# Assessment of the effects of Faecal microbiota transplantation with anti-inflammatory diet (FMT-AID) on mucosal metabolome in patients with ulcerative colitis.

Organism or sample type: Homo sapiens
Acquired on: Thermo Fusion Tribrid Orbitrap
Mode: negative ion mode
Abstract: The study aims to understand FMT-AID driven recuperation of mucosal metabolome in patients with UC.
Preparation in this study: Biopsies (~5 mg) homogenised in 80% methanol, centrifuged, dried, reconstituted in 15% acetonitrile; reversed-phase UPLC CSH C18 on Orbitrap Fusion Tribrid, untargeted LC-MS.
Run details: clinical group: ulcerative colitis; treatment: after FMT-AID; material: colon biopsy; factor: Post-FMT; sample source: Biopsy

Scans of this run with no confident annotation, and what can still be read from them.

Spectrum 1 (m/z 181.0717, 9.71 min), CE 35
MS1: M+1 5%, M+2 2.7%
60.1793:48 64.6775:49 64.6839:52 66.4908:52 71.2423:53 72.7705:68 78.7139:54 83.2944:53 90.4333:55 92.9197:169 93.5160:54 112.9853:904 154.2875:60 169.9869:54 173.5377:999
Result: Best ion formula, uncertain: C6H13O6-. A better scan would help confirm this. Much of the strong signal is not assigned to this ion.

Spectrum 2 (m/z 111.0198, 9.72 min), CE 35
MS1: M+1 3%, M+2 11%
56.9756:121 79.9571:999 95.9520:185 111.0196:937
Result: Reads as inorganic or metal-containing ion. A better scan would help confirm this. Confidence 0.78.

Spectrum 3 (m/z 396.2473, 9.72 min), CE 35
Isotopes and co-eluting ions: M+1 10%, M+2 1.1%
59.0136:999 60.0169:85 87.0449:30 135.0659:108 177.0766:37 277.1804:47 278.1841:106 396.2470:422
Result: [M-H]- of C22H36O6; best candidate, uncertain: CC(C)(C)c1cc(CCC(=O)OCC(CO)(CO)CO)cc(C(C)(C)C)c1O. What was isolated is the M+1 isotope of that ion. Confidence 0.68.

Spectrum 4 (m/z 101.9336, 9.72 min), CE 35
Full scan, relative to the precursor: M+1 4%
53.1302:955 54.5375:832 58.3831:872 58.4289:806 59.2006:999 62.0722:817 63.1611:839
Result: Reads as inorganic or metal-containing ion. A better scan would help confirm this. Confidence 0.78.

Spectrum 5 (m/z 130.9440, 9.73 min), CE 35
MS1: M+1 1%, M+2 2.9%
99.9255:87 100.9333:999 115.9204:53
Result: Reads as inorganic or metal-containing ion. Confidence 0.80.

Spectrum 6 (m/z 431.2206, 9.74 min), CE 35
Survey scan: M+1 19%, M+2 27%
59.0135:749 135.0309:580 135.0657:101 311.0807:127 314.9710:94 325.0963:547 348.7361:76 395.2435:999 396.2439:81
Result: [M+Cl]- of C22H36O6; best candidate, uncertain: CC(C)(C)c1cc(CCC(=O)OCC(CO)(CO)CO)cc(C(C)(C)C)c1O. This ion alone may not settle the call. Confidence 0.68.
Assigned peaks: 59.0135 C2H3O2- | 135.0657 C5H11O4- | 395.2435 C22H35O6- loss of HCl

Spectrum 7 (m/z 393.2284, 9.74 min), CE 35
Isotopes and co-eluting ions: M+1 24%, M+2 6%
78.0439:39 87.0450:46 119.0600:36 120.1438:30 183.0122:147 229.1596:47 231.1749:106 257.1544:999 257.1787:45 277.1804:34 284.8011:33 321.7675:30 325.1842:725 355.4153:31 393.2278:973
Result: Likely formula C22H34O6 ([M-H]-, ion C22H33O6-). Confidence 0.74.
Ranked candidates for C22H34O6 [M-H]-: 20% CC(C)(C)c1cc(C=CC(=O)OCC(CO)(CO)CO)cc(C(C)(C)C)c1O (in silico) | 80% other
Assigned peaks: 87.0450 C4H7O2- | 229.1596 C16H21O- | 231.1749 C16H23O- | 257.1544 C17H21O2- | 393.2278 C22H33O6- (precursor)

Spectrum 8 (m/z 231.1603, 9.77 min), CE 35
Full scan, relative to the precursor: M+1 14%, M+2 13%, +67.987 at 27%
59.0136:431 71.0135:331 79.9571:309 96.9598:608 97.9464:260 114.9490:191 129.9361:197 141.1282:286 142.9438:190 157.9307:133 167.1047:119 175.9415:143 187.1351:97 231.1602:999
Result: Best ion formula, uncertain: C12H23O4-. Much of the strong signal is not assigned to this ion.
